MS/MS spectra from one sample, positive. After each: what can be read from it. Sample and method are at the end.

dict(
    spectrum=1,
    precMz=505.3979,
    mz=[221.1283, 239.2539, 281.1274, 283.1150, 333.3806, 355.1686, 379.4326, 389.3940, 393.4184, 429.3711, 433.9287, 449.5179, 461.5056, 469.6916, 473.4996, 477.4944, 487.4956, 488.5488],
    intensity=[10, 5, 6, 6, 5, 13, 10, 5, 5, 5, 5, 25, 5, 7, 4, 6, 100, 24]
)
Tentative composition C30H53N2O4+. A better scan would help confirm this. Some main peaks are unassigned, so the spectrum may be mixed. tR 3246 s.

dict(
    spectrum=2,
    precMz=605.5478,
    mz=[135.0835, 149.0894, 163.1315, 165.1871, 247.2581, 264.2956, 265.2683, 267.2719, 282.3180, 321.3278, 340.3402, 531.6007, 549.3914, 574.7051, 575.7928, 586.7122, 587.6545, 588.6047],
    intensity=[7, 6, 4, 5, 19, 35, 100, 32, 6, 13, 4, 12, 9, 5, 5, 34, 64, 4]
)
The ion is C39H73O4+. A better scan would help confirm this. Some main peaks are unassigned, so the spectrum may be mixed. tR 3286 s.

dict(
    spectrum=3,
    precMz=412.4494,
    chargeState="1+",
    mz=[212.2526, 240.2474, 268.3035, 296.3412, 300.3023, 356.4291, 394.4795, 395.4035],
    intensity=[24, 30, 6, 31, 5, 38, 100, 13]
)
Tentative composition C27H58NO+. A better scan would help confirm this. tR 3212 s.

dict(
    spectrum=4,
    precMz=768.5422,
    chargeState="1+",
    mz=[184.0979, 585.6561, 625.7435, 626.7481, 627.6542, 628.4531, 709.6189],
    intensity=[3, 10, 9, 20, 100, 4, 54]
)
The ion is C43H77NO8P+. The selected precursor is its M+2 isotope peak. tR 3231 s.

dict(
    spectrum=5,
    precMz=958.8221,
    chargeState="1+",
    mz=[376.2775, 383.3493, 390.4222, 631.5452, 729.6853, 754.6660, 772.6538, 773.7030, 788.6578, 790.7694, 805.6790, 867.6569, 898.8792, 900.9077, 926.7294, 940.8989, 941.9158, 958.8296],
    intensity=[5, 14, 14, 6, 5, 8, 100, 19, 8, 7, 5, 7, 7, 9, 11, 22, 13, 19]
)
Tentative composition C56H112NO10+. Another ion of the same compound would help confirm this. Some main peaks are unassigned, so the spectrum may be mixed. tR 3170 s.

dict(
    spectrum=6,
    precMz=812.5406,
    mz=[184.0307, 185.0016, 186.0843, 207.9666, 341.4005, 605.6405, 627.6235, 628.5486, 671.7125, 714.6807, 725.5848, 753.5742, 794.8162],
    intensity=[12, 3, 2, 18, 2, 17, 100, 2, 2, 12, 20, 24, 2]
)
Tentative composition C44H79NO10P+. Some main peaks are unassigned, so the spectrum may be mixed. tR 3254 s.

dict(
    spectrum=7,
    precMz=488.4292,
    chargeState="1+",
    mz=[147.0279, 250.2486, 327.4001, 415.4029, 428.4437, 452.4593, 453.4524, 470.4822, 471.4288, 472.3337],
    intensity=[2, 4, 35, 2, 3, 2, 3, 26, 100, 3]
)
Tentative composition C28H58NO5+. Confidence 0.61. tR 3159 s.

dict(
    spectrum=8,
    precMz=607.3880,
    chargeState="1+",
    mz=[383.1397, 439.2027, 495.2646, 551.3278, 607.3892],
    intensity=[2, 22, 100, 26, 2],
    annotation=["", "C26H32O4P+ loss of C12H24", "C30H40O4P+ loss of C8H16", "C34H48O4P+ loss of C4H8", "C38H56O4P+ (precursor)"]
)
Likely formula C38H55O4P ([M+H]+, ion C38H56O4P+). Likely class: Organic phosphoric acids and derivatives. Confidence 0.88. tR 3288 s.
Possible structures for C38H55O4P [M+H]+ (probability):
- 0.16 CC(C)(C)c1ccc(OP(=O)(Oc2ccc(C(C)(C)C)cc2C(C)(C)C)Oc2ccc(C(C)(C)C)cc2C(C)(C)C)cc1 (in silico)
- 0.04 (2-tert-butylphenyl) bis(2,4-ditert-butylphenyl) phosphate, CC(C)(C)c1ccc(OP(=O)(Oc2ccccc2C(C)(C)C)Oc2ccc(C(C)(C)C)cc2C(C)(C)C)c(C(C)(C)C)c1
- 0.80 not listed

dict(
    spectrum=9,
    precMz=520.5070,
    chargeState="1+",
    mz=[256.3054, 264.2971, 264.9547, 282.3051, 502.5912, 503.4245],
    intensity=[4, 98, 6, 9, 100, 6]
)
Tentative composition C34H66NO2+. A better scan would help confirm this. Some main peaks are unassigned, so the spectrum may be mixed. tR 3132 s.

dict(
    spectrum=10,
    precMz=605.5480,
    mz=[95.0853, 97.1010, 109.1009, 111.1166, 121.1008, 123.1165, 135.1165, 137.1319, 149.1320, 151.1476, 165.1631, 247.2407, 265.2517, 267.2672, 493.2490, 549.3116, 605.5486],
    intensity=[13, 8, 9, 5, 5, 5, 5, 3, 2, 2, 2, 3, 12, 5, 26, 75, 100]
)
Tentative composition C39H73O4+. tR 3162 s.

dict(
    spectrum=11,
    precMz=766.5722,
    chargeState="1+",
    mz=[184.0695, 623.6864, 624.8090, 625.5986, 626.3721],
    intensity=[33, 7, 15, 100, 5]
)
Tentative composition C44H81NO7P+. tR 3177 s.

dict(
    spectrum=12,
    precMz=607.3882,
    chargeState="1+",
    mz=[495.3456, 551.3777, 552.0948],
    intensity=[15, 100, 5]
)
Tentative composition C38H56O4P+. A better scan would help confirm this. Some main peaks are unassigned, so the spectrum may be mixed. tR 3226 s.

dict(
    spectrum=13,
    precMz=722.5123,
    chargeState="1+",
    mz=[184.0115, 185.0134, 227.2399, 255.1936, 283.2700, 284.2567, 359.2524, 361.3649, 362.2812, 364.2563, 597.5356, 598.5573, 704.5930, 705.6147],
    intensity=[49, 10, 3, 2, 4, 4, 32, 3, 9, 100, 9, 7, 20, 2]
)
Tentative composition C41H73NO7P+. A better scan would help confirm this. Some main peaks are unassigned, so the spectrum may be mixed. tR 3184 s.

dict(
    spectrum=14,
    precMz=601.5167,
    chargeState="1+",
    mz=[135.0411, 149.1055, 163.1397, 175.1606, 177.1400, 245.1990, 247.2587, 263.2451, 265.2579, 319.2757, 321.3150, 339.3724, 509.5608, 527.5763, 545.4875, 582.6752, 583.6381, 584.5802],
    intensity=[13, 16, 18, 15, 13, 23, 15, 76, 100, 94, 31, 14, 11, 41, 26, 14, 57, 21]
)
Tentative composition C39H69O4+. A better scan would help confirm this. Some main peaks are unassigned, so the spectrum may be mixed. tR 3263 s.

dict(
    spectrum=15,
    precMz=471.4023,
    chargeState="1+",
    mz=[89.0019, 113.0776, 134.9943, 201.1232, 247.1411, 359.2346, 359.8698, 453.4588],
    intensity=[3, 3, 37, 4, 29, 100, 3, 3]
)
Tentative composition C28H55O5+. A better scan would help confirm this. Some main peaks are unassigned, so the spectrum may be mixed. tR 3154 s.

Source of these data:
Organism or sample type: Homo sapiens
Instrument: LTQ Orbitrap Velos
Study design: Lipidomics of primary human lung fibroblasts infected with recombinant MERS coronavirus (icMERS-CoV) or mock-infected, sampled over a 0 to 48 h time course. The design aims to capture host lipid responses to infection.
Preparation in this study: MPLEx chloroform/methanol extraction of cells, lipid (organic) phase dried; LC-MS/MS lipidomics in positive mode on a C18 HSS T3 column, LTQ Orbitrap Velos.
Treatment: mock infection (control)
Method: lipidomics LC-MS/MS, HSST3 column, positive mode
Material: primary lung fibroblasts
Time: 24 h
Title: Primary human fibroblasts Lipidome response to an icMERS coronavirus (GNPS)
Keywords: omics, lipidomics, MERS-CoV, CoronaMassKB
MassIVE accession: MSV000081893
